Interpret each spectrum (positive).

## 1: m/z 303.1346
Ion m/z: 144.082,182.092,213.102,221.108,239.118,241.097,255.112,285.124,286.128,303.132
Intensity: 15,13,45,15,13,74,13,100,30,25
label: C10H10N+,-,C13H13N2O+,C15H13N2+,C15H15N2O+,C14H13N2O2+,-,C16H17N2O3+,-,precursor
Assignment: Likely formula C16H18N2O4 ([M+H]+, ion C16H19N2O4+). Estimated probability 0.84. tR 2.8 min.

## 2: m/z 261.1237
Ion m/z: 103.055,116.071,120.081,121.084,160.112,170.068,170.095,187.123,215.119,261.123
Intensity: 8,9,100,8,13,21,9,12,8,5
label: C8H7+,C5H10NO2+,C8H10N+,-,C11H14N+,C7H10N2O3+•,-,C12H15N2+,-,precursor
Assignment: Tentatively cyclo(Phe-4-Hyp), O=C1C(Cc2ccccc2)N=C(O)C2CC(O)CN12 (C14H16N2O3, [M+H]+). Estimated probability 0.54. tR 2.9 min.
Ranked candidates for C14H16N2O3 [M+H]+: cyclo(Phe-4-Hyp), O=C1C(Cc2ccccc2)N=C(O)C2CC(O)CN12 0.54 | cyclo(-L-Phe-D-6-Hyp), O=C1C(Cc2ccccc2)N=C(O)C2(O)CCCN12 0.12 | 3S-hydroxylcyclo(S-Pro-S-Phe), O=C1NC(Cc2ccccc2)C(=O)N2C(O)CCC12 0.07 | O=C1NC(Cc2ccccc2)C(=O)N2CCC(O)C12 0.04 | other 0.23

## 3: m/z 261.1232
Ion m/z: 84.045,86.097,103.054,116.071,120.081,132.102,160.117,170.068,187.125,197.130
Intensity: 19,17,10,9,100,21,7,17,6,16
label: C4H6NO+,C5H12N+,C8H7+,C5H10NO2+,C8H10N+,-,-,C7H10N2O3+•,-,-
Assignment: Likely formula C14H16N2O3 ([M+H]+, ion C14H17N2O3+). Estimated probability 0.80. tR 2.9 min.
Ranked candidates for C14H16N2O3 [M+H]+: cyclo(Phe-4-Hyp), O=C1C(Cc2ccccc2)N=C(O)C2CC(O)CN12 0.29 | cyclo(-L-Phe-D-6-Hyp), O=C1C(Cc2ccccc2)N=C(O)C2(O)CCCN12 0.27 | other 0.44

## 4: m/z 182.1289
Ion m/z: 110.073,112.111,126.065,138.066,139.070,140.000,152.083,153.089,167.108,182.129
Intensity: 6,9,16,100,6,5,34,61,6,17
label: -,-,-,C6H8N3O+,-,-,C7H10N3O+,C7H11N3O+•,-,precursor
Assignment: Likely formula C9H15N3O ([M+H]+, ion C9H16N3O+). This scan alone may not settle the call. Estimated probability 0.92. tR 2.9 min.

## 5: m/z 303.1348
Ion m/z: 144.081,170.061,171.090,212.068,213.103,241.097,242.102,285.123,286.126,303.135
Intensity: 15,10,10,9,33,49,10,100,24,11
label: C10H10N+,C11H8NO+,-,-,C13H13N2O+,C14H13N2O2+,-,C16H17N2O3+,-,precursor
Assignment: Likely formula C16H18N2O4 ([M+H]+, ion C16H19N2O4+). Estimated probability 0.86. tR 2.9 min.

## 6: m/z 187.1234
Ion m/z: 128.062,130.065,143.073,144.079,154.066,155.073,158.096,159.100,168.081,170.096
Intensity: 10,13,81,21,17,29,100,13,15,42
label: C10H8+•,C9H8N+,C10H9N+•,-,-,C11H9N+•,C11H12N+,-,-,C12H12N+
Assignment: Tentatively Tetrahydroharman, CC1NCCc2c1[nH]c1ccccc21 (C12H14N2, [M+H]+). Estimated probability 0.63. tR 3.0 min.
Ranked candidates for C12H14N2 [M+H]+: Tetrahydroharman, CC1NCCc2c1[nH]c1ccccc21 0.63 | 1-methyl-2,3,4,5-tetrahydro-1H-pyrido[4,3-b]indole, CC1NCCc2[nH]c3ccccc3c21 0.06 | other 0.31

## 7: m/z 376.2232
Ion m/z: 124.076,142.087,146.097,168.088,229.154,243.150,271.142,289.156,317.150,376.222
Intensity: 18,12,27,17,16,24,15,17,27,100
label: C7H10NO+,C7H12NO2+,C10H12N+,-,-,C15H19N2O+,-,C16H21N2O3+,C17H21N2O4+,precursor
Assignment: Tentative composition C20H30N3O4+. This ion alone may not settle the call. Estimated probability 0.75. tR 3.1 min.

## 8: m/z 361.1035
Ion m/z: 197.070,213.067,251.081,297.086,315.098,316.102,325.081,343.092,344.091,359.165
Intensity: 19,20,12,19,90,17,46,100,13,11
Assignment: Mass differences fit H2O to 343.092, CH2O2 to 315.098. tR 3.1 min.

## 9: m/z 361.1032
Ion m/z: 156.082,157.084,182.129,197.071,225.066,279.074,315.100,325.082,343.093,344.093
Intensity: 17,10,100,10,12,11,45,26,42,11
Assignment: Tentative composition C17H17N2O7+. tR 3.3 min.

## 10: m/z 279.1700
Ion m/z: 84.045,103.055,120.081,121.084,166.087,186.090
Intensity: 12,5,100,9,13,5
label: C4H6NO+,C8H7+,C8H10N+,-,C9H12NO2+,-
Assignment: [M+H]+ of C15H22N2O3; a weak lead is 2-[[(2S)-2-amino-3-phenylpropanoyl]amino]hexanoic acid, CCCCC(NC(=O)C(N)Cc1ccccc1)C(=O)O or something close to it. Estimated probability 0.52. tR 3.3 min.

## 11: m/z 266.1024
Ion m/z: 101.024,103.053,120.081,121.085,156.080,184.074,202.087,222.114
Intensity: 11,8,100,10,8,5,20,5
label: C4H5O3+,-,C8H10N+,-,C11H10N+,-,C12H12NO2+,-
Assignment: Tentatively N-succinyl-phenylalanine, O=C(O)CCC(=O)NC(Cc1ccccc1)C(=O)O (C13H15NO5, [M+H]+). Estimated probability 0.69. tR 3.5 min.
Ranked candidates for C13H15NO5 [M+H]+: N-succinyl-phenylalanine, O=C(O)CCC(=O)NC(Cc1ccccc1)C(=O)O 0.69 | other 0.31

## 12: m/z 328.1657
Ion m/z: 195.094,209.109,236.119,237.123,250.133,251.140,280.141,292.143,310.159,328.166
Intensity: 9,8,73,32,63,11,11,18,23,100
label: -,-,C15H14N3+,-,C16H16N3+,C13H19N2O3+,-,-,-,precursor
Assignment: Tentative composition C18H22N3O3+. Estimated probability 0.55. tR 3.8 min.

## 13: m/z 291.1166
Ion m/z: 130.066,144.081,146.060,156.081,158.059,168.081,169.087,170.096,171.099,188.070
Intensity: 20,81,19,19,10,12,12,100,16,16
label: C9H8N+,C10H10N+,C9H8NO+,C11H10N+,-,C12H10N+,-,C12H12N+,-,C11H10NO2+
Assignment: Likely formula C15H18N2O2S ([M+H]+, ion C15H19N2O2S+). Estimated probability 0.86. tR 3.8 min.
Ranked candidates for C15H18N2O2S [M+H]+: CSCCC1NC(C(=O)O)Cc2c1[nH]c1ccccc21 (in silico) 0.18 | other 0.82

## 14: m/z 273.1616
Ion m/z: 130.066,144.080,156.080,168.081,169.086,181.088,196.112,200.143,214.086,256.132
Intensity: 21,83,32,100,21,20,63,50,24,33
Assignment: Small ions: 130.066 C9H8N+. Commonly read as 130.066 (indole methylene), though other structures fit. tR 3.9 min.

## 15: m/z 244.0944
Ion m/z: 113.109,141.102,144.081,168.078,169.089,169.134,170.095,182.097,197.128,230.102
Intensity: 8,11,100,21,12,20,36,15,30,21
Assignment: Mass differences fit C2H2O3 to 170.095. Small ions: 144.081 C10H10N+. tR 3.9 min.

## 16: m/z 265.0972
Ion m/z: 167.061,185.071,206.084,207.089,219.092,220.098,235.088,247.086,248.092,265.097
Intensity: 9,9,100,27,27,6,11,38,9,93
label: C11H7N2+ (piece *c1nccc2c1[nH]c1ccccc12),C11H9N2O+,C14H10N2+•,-,C15H11N2+,-,-,C16H11N2O+,-,precursor
Assignment: [M+H]+ of C16H12N2O2, probably Perlolyrine, OCc1ccc(-c2nccc3c2[nH]c2ccccc23)o1. Estimated probability 0.74. tR 4.0 min.
Ranked candidates for C16H12N2O2 [M+H]+: Perlolyrine, OCc1ccc(-c2nccc3c2[nH]c2ccccc23)o1 0.74 | other 0.26

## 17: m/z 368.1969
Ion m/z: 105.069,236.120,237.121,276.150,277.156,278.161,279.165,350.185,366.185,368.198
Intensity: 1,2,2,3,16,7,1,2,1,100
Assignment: Tentative composition C21H26N3O3+. This ion alone may not settle the call. tR 4.0 min.

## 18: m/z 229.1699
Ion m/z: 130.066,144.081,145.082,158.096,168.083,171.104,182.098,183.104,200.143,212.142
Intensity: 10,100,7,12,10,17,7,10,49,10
label: -,C10H10N+,-,C11H12N+,-,C12H13N+•,-,-,C14H18N+,-
Assignment: Likely formula C15H20N2 ([M+H]+, ion C15H21N2+). This spectrum alone may not be enough to confirm it. Estimated probability 0.70. tR 4.0 min.

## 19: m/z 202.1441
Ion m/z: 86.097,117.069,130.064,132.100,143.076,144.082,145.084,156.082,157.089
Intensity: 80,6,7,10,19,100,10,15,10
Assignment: Tentative composition C10H20NO3+. This ion alone may not settle the call. Much of the strong signal is not assigned to this ion. tR 4.1 min.

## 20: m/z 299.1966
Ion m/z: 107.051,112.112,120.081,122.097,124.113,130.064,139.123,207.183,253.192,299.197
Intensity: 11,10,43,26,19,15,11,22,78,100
label: -,C7H14N+,C8H10N+,C8H12N+,C8H14N+,C9H8N+,C8H15N2+,-,C14H25N2O2+,precursor
Assignment: Likely formula C15H26N2O4 ([M+H]+, ion C15H27N2O4+). Class: Carboxylic acids and derivatives. Estimated probability 0.79. tR 4.3 min.

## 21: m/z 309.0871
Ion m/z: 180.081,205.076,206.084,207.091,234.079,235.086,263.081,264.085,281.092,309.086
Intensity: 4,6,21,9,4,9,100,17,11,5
label: C13H10N+,C14H9N2+,C14H10N2+•,-,-,C15H11N2O+,C16H11N2O2+,-,C16H13N2O3+,precursor
Assignment: [M+H]+ of C17H12N2O4, probably Flazin, O=C(O)c1cc2c([nH]c3ccccc32)c(-c2ccc(CO)o2)n1. Estimated probability 0.81. tR 4.6 min.
Ranked candidates for C17H12N2O4 [M+H]+: Flazin, O=C(O)c1cc2c([nH]c3ccccc32)c(-c2ccc(CO)o2)n1 0.81 | other 0.19

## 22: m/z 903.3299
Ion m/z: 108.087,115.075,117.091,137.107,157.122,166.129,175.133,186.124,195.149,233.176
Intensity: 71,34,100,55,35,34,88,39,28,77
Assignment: Small ions: 117.091 C6H13O2+, 115.075 C6H11O2+. tR 10.6 min.

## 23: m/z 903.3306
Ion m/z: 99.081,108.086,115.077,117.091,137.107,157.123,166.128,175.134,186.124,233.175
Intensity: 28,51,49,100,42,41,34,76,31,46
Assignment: Small ions: 157.123 C9H17O2+, 117.091 C6H13O2+, 99.081 C6H11O+. tR 10.6 min.

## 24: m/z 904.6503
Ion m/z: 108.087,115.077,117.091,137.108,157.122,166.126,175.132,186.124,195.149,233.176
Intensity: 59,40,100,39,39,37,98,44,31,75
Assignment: Small ions: 137.108 C8H13N2+, 117.091 C6H13O2+. tR 10.7 min.

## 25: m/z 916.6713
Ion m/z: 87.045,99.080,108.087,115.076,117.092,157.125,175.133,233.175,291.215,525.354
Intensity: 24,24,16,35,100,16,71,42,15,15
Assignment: Small ions: 117.092 C6H13O2+, 99.080 C6H11O+, 87.045 C4H7O2+. tR 10.7 min.

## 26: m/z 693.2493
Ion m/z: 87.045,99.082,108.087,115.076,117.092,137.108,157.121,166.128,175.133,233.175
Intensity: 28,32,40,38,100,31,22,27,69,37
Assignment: Small ions: 137.108 C8H13N2+, 117.092 C6H13O2+, 115.076 C6H11O2+. tR 10.7 min.

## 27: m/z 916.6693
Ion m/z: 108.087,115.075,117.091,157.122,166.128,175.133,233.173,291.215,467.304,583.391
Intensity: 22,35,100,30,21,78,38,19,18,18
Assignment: Small ions: 117.091 C6H13O2+. tR 10.8 min.

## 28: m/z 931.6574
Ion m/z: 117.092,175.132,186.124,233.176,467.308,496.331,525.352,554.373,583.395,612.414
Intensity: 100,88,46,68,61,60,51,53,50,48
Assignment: Small ions: 117.092 C6H13O2+. tR 10.9 min.

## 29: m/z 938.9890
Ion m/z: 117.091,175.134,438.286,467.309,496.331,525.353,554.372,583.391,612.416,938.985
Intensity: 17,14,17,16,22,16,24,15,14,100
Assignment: Small ions: 117.091 C6H13O2+. tR 11.0 min.

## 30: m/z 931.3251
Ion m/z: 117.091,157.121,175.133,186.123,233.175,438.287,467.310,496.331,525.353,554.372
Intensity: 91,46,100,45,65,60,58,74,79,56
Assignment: Small ions: 117.091 C6H13O2+. tR 11.1 min.

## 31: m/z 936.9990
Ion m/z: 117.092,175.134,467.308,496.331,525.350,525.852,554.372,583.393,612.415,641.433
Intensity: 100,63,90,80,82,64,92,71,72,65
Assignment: Small ions: 117.092 C6H13O2+. tR 11.1 min.

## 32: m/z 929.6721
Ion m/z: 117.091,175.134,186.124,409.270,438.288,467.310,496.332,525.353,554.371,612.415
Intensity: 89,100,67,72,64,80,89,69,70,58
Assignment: Small ions: 117.091 C6H13O2+. tR 11.3 min.

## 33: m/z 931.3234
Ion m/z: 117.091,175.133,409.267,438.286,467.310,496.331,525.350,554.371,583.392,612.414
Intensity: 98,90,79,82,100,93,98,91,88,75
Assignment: Small ions: 117.091 C6H13O2+. tR 11.6 min.

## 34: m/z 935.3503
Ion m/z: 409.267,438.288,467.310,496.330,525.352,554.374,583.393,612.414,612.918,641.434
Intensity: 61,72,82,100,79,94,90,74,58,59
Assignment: Unknown. tR 11.8 min.

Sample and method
Source given for the study: food metagenome
Instrument: maXis
Study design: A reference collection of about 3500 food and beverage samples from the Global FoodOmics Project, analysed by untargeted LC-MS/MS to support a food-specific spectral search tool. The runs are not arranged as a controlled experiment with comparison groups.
Extract: ethanol
Method: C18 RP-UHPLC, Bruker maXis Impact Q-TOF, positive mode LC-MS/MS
Material: food and beverage
Study: Global Foodomics dataset 3500
Tags: food
